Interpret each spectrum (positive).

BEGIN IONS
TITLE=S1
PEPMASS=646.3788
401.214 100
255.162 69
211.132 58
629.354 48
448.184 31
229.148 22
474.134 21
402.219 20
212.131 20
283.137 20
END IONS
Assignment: Losses from the precursor: NH3 to 629.354. Retention 432 s.

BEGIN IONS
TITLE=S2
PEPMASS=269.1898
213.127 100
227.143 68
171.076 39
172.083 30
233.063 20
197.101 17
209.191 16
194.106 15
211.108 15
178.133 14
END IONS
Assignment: Tentative composition C19H25O+. Retention 436 s.

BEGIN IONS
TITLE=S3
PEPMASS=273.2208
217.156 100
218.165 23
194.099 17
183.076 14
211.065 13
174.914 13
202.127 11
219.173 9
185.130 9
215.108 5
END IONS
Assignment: The ion is C19H29O+. A better scan would help confirm this. Much of the strong signal is not assigned to this ion. Retention 455 s.

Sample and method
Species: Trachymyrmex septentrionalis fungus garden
Mass spectrometer: maXis
Extract: dichloromethane/methanol
Method: C18 reversed phase, ESI, maXis Q-TOF
Material: fungus garden
Dataset: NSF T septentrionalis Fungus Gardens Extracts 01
